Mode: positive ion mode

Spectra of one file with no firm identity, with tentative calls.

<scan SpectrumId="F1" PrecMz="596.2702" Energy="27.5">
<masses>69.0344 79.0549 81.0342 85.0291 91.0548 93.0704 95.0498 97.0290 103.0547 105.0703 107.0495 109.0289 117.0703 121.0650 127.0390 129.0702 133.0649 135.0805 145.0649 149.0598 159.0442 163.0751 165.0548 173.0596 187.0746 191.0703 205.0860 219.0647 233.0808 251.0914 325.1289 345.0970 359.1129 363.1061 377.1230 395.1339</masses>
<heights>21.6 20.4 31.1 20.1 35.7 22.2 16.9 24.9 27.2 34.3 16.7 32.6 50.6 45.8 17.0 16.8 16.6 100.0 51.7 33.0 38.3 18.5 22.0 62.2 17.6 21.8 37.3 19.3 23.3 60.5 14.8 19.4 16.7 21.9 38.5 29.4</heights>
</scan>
Best ion formula, uncertain: C29H42NO12+.
Assigned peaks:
- 395.1339: C19H23O9+
- 377.1230: C19H21O8+
- 359.1129: C19H19O7+
- 345.0970: C18H17O7+
- 325.1289: C16H21O7+
- 251.0914: C13H15O5+
- 233.0808: C13H13O4+
- 219.0647: C12H11O4+
- 205.0860: C12H13O3+
- 191.0703: C11H11O3+
- 173.0596: C11H9O2+
- 165.0548: C9H9O3+
- 163.0751: C10H11O2+
- 159.0442: C10H7O2+
- 149.0598: C9H9O2+
- 145.0649: C10H9O+
- 135.0805: C9H11O+
- 133.0649: C9H9O+
- 129.0702: C10H9+
- 127.0390: C6H7O3+
- 121.0650: C8H9O+
- 117.0703: C9H9+
- 109.0289: C6H5O2+
- 107.0495: C7H7O+
- 105.0703: C8H9+
- 103.0547: C8H7+
- 97.0290: C5H5O2+
- 95.0498: C6H7O+
- 93.0704: C7H9+
- 91.0548: C7H7+
- 85.0291: C4H5O2+
- 81.0342: C5H5O+
- 79.0549: C6H7+
- 69.0344: C4H5O+

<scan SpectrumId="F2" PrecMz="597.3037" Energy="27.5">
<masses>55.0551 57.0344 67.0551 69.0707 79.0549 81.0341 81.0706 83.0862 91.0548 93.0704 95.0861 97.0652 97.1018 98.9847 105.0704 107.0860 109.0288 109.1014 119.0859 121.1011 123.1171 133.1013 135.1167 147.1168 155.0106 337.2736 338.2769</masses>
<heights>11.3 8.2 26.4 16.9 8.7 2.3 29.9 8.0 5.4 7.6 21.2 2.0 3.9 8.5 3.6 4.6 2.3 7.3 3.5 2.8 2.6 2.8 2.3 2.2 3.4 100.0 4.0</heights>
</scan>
Tentatively the lipid LPI 18:2 (C27H49O12P, [M+H]+).
Assigned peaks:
- 337.2736: C21H37O3+
- 109.1014: C8H13+
- 107.0860: C8H11+
- 98.9847: H4O4P+
- 95.0861: C7H11+
- 93.0704: C7H9+
- 91.0548: C7H7+
- 83.0862: C6H11+
- 81.0706: C6H9+
- 79.0549: C6H7+
- 69.0707: C5H9+
- 67.0551: C5H7+
- 57.0344: C3H5O+
- 55.0551: C4H7+

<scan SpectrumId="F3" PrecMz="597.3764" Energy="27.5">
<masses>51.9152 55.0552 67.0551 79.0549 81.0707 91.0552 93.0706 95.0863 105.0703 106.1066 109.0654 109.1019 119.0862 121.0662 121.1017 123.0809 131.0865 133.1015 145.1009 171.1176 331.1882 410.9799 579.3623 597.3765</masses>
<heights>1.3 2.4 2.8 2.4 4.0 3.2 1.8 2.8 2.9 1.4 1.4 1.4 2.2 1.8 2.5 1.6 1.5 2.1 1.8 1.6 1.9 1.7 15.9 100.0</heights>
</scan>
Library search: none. No confident formula. Small ions: 171.1176 C13H15+, 133.1015 C10H13+, 123.0809 C8H11O+, 121.1017 C9H13+, 119.0862 C9H11+, 109.1019 C8H13+, 109.0654 C7H9O+, 105.0703 C8H9+.

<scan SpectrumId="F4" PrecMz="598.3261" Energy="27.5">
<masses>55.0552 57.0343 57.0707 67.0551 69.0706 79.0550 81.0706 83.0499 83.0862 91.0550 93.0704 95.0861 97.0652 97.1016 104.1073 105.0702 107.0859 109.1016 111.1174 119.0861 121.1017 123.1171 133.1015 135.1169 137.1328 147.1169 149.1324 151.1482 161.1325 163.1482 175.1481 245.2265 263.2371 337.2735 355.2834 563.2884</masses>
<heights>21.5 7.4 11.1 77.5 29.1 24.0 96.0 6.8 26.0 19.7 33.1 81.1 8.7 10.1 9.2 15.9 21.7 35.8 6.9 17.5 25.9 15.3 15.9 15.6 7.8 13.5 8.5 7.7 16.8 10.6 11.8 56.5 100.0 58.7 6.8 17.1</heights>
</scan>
Tentatively the lipid SQMG 18:2 (C27H48O11S, [M+NH4]+).
Assigned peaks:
- 563.2884: C27H47O10S+
- 337.2735: C21H37O3+
- 263.2371: C18H31O+
- 245.2265: C18H29+
- 175.1481: C13H19+
- 163.1482: C12H19+
- 161.1325: C12H17+
- 151.1482: C11H19+
- 149.1324: C11H17+
- 147.1169: C11H15+
- 137.1328: C10H17+
- 135.1169: C10H15+
- 133.1015: C10H13+
- 123.1171: C9H15+
- 121.1017: C9H13+
- 119.0861: C9H11+
- 111.1174: C8H15+
- 109.1016: C8H13+
- 107.0859: C8H11+
- 105.0702: C8H9+
- 97.1016: C7H13+
- 97.0652: C6H9O+
- 95.0861: C7H11+
- 93.0704: C7H9+
- 91.0550: C7H7+
- 83.0862: C6H11+
- 83.0499: C5H7O+
- 81.0706: C6H9+
- 79.0550: C6H7+
- 69.0706: C5H9+
- 67.0551: C5H7+
- 57.0707: C4H9+
- 57.0343: C3H5O+
- 55.0552: C4H7+

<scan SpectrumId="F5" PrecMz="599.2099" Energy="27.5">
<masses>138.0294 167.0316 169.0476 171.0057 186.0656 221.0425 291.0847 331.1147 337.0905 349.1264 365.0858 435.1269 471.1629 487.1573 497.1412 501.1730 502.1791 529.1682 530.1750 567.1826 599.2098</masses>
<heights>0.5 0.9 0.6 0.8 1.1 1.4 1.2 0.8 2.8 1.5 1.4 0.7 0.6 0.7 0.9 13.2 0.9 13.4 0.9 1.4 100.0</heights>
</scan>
Best ion formula, uncertain: C29H36NaO12+.
Assigned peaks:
- 599.2098: C29H36NaO12+ (precursor)
- 529.1682: C25H30NaO11+
- 501.1730: C24H30NaO10+
- 487.1573: C23H28NaO10+
- 471.1629: C23H28NaO9+
- 435.1269: C19H24NaO10+
- 365.0858: C15H18NaO9+
- 349.1264: C16H22NaO7+
- 337.0905: C14H18NaO8+
- 291.0847: C13H16NaO6+
- 221.0425: C9H10NaO5+
- 169.0476: C6H10NaO4+
- 167.0316: C6H8NaO4+

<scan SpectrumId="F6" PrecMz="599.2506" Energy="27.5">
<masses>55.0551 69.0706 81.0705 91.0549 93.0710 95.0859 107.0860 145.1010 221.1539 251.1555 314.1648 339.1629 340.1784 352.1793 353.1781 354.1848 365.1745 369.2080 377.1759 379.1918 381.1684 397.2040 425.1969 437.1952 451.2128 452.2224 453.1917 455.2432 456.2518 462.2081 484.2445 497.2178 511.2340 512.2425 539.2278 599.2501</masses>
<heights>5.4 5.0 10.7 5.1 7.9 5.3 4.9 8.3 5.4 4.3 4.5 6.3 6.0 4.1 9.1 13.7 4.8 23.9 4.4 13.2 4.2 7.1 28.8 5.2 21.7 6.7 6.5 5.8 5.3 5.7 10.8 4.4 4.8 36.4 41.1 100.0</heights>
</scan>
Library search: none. No confident formula. Small ions: 145.1010 C11H13+, 107.0860 C8H11+, 95.0859 C7H11+, 91.0549 C7H7+.

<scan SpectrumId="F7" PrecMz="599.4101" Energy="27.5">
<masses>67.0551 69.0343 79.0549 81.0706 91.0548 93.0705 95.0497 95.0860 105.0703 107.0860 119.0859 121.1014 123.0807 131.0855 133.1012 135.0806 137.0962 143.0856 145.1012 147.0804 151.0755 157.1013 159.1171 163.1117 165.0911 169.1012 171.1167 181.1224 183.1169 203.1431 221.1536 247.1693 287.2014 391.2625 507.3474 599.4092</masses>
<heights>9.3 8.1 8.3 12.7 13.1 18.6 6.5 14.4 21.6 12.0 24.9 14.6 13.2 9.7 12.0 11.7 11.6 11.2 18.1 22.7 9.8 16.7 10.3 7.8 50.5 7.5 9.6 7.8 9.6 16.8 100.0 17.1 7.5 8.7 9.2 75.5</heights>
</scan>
Best ion formula, uncertain: C40H55O4+.
Assigned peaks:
- 599.4092: C40H55O4+ (precursor)
- 507.3474: C33H47O4+
- 287.2014: C19H27O2+
- 247.1693: C16H23O2+
- 221.1536: C14H21O2+
- 203.1431: C14H19O+
- 183.1169: C14H15+
- 181.1224: C11H17O2+
- 171.1167: C13H15+
- 169.1012: C13H13+
- 165.0911: C10H13O2+
- 163.1117: C11H15O+
- 159.1171: C12H15+
- 157.1013: C12H13+
- 151.0755: C9H11O2+
- 147.0804: C10H11O+
- 145.1012: C11H13+
- 143.0856: C11H11+
- 137.0962: C9H13O+
- 135.0806: C9H11O+
- 133.1012: C10H13+
- 131.0855: C10H11+
- 123.0807: C8H11O+
- 121.1014: C9H13+
- 119.0859: C9H11+
- 107.0860: C8H11+
- 105.0703: C8H9+
- 95.0860: C7H11+
- 95.0497: C6H7O+
- 93.0705: C7H9+
- 91.0548: C7H7+
- 81.0706: C6H9+
- 79.0549: C6H7+
- 69.0343: C4H5O+
- 67.0551: C5H7+

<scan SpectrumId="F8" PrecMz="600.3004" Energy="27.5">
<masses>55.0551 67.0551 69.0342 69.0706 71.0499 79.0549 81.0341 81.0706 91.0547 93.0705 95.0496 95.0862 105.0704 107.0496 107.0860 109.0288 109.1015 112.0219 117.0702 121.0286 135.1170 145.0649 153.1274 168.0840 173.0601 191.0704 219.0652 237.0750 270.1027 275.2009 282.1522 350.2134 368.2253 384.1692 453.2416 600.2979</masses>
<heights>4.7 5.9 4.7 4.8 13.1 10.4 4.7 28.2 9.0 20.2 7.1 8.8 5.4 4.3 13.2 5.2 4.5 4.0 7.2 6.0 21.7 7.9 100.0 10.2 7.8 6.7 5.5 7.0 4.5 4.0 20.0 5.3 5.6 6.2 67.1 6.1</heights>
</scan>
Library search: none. No confident formula. Small ions: 153.1274 C10H17O+, 135.1170 C10H15+, 117.0702 C9H9+, 109.0288 C6H5O2+, 107.0860 C8H11+, 105.0704 C8H9+, 95.0862 C7H11+, 95.0496 C6H7O+, 93.0705 C7H9+, 91.0547 C7H7+, 79.0549 C6H7+.

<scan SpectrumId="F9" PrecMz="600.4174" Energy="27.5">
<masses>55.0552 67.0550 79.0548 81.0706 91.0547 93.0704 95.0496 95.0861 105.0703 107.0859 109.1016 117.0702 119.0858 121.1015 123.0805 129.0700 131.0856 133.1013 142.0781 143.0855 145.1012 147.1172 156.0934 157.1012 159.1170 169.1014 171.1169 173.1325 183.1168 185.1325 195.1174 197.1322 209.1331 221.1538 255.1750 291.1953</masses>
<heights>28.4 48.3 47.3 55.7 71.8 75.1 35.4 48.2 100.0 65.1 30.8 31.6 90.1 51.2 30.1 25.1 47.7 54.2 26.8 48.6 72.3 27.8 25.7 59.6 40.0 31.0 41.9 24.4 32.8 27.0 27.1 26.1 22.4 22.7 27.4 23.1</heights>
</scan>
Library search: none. Ranked ion formulas (unconfirmed): C36H59NO4P+ (score 0.11, explains 90%). Small ions: 173.1325 C13H17+, 171.1169 C13H15+, 169.1014 C13H13+, 159.1170 C12H15+, 157.1012 C12H13+, 147.1172 C11H15+, 145.1012 C11H13+, 143.0855 C11H11+, 133.1013 C10H13+, 131.0856 C10H11+, 129.0700 C10H9+, 123.0805 C8H11O+, 121.1015 C9H13+, 119.0858 C9H11+, 117.0702 C9H9+, 109.1016 C8H13+, 107.0859 C8H11+, 105.0703 C8H9+, 95.0861 C7H11+, 95.0496 C6H7O+, 93.0704 C7H9+, 91.0547 C7H7+, 79.0548 C6H7+.

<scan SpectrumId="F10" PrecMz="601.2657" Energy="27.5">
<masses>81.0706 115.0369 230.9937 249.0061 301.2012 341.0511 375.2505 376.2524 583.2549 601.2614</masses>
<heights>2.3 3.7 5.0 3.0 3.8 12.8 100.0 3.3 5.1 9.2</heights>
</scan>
Likely the lipid SQMG 18:3 (C27H46O11S, [M+Na]+).
Assigned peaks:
- 601.2614: C27H46NaO11S+ (precursor)
- 583.2549: C27H44NaO10S+
- 375.2505: C21H36NaO4+
- 341.0511: C9H18NaO10S+

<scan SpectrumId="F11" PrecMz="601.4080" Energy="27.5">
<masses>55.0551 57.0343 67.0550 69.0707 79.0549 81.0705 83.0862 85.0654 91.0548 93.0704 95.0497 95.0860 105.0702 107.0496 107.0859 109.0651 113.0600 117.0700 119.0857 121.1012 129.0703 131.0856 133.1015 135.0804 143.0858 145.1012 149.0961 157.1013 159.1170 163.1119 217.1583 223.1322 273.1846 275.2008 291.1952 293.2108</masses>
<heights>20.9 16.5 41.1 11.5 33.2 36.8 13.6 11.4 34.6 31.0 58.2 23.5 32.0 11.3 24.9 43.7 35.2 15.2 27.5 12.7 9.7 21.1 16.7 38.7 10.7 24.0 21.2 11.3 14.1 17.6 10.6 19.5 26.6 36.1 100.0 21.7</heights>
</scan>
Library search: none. Ranked ion formulas (unconfirmed): C34H58NaO7+ (score 0.25, explains 86%). Small ions: 163.1119 C11H15O+, 159.1170 C12H15+, 157.1013 C12H13+, 149.0961 C10H13O+, 145.1012 C11H13+, 143.0858 C11H11+, 135.0804 C9H11O+, 133.1015 C10H13+, 131.0856 C10H11+, 129.0703 C10H9+, 121.1012 C9H13+, 119.0857 C9H11+, 117.0700 C9H9+, 113.0600 C6H9O2+, 109.0651 C7H9O+, 107.0859 C8H11+, 107.0496 C7H7O+, 105.0702 C8H9+, 95.0860 C7H11+, 95.0497 C6H7O+, 93.0704 C7H9+, 91.0548 C7H7+, 85.0654 C5H9O+, 83.0862 C6H11+, 81.0705 C6H9+.

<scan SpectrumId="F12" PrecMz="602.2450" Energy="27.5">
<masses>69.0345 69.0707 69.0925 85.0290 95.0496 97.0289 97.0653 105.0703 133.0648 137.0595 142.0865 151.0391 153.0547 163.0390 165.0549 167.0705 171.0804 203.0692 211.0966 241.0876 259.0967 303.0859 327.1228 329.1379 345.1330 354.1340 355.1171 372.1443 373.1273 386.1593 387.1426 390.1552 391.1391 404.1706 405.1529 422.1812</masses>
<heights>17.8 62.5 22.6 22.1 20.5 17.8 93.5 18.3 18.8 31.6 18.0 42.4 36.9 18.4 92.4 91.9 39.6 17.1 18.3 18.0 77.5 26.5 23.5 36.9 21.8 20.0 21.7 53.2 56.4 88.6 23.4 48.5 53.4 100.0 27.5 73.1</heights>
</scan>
Best ion formula, uncertain: C27H40NO14+.
Assigned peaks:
- 422.1812: C21H28NO8+
- 404.1706: C21H26NO7+
- 391.1391: C20H23O8+
- 390.1552: C20H24NO7+
- 345.1330: C19H21O6+
- 327.1228: C19H19O5+
- 259.0967: C15H15O4+
- 211.0966: C11H15O4+
- 171.0804: C12H11O+
- 167.0705: C9H11O3+
- 165.0549: C9H9O3+
- 163.0390: C9H7O3+
- 153.0547: C8H9O3+
- 151.0391: C8H7O3+
- 137.0595: C8H9O2+
- 133.0648: C9H9O+
- 105.0703: C8H9+
- 97.0653: C6H9O+
- 97.0289: C5H5O2+
- 95.0496: C6H7O+
- 85.0290: C4H5O2+
- 69.0707: C5H9+
- 69.0345: C4H5O+

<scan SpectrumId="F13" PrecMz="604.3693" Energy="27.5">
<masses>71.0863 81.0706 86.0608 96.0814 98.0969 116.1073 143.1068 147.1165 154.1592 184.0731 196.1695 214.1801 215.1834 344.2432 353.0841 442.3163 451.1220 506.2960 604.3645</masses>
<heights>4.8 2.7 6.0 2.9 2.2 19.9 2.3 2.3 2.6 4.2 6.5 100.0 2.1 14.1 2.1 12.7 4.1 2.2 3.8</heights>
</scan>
Best ion formula, uncertain: C30H54NO11+.
Assigned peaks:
- 604.3645: C30H54NO11+ (precursor)
- 442.3163: C24H44NO6+
- 344.2432: C18H34NO5+
- 214.1801: C12H24NO2+
- 196.1695: C12H22NO+
- 116.1073: C6H14NO+
- 86.0608: C4H8NO+
- 71.0863: C5H11+

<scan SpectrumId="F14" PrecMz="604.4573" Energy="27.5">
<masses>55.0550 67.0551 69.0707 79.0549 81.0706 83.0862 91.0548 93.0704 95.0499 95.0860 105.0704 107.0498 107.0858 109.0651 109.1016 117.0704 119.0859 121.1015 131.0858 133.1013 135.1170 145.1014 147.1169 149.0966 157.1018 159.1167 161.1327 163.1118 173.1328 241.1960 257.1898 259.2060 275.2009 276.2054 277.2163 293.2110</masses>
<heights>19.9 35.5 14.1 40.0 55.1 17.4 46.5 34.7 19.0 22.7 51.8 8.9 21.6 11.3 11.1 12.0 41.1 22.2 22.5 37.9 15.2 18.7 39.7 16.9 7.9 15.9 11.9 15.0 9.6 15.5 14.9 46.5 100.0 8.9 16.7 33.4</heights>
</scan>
C36H62NO6+; most likely C36H58O6 as [M+NH4]+. No structure assigned.
Assigned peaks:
- 293.2110: C18H29O3+
- 277.2163: C18H29O2+
- 275.2009: C18H27O2+
- 259.2060: C18H27O+
- 257.1898: C18H25O+
- 241.1960: C18H25+
- 173.1328: C13H17+
- 163.1118: C11H15O+
- 161.1327: C12H17+
- 159.1167: C12H15+
- 157.1018: C12H13+
- 149.0966: C10H13O+
- 147.1169: C11H15+
- 145.1014: C11H13+
- 135.1170: C10H15+
- 133.1013: C10H13+
- 131.0858: C10H11+
- 121.1015: C9H13+
- 119.0859: C9H11+
- 117.0704: C9H9+
- 109.1016: C8H13+
- 109.0651: C7H9O+
- 107.0858: C8H11+
- 107.0498: C7H7O+
- 105.0704: C8H9+
- 95.0860: C7H11+
- 95.0499: C6H7O+
- 93.0704: C7H9+
- 91.0548: C7H7+
- 83.0862: C6H11+
- 81.0706: C6H9+
- 79.0549: C6H7+
- 69.0707: C5H9+
- 67.0551: C5H7+
- 55.0550: C4H7+

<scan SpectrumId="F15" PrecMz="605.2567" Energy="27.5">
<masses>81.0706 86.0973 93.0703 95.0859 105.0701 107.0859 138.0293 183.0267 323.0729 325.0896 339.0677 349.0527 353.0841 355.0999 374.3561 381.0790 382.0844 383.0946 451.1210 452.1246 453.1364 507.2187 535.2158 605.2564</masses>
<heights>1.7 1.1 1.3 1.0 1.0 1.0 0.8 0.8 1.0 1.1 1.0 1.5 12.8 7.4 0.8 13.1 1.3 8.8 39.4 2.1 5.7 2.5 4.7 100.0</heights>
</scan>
Best ion formula, uncertain: C29H42NaO12+.
Assigned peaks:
- 605.2564: C29H42NaO12+ (precursor)
- 535.2158: C25H36NaO11+
- 453.1364: C19H26NaO11+
- 451.1210: C19H24NaO11+
- 383.0946: C15H20NaO10+
- 381.0790: C15H18NaO10+
- 355.0999: C14H20NaO9+
- 353.0841: C14H18NaO9+
- 81.0706: C6H9+

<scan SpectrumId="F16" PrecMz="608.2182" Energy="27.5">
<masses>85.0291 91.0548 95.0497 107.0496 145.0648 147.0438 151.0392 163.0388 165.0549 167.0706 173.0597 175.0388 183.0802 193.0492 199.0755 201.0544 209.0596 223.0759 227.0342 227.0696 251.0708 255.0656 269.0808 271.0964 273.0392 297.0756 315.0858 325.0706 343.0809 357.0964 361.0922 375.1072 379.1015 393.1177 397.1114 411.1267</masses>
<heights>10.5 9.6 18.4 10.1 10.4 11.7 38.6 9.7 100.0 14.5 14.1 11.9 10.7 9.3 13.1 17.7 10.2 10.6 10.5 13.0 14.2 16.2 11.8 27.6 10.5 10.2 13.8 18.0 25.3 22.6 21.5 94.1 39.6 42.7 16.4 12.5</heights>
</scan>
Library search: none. No confident formula. Small ions: 167.0706 C9H11O3+, 145.0648 C10H9O+, 107.0496 C7H7O+, 95.0497 C6H7O+, 91.0548 C7H7+, 85.0291 C4H5O2+.
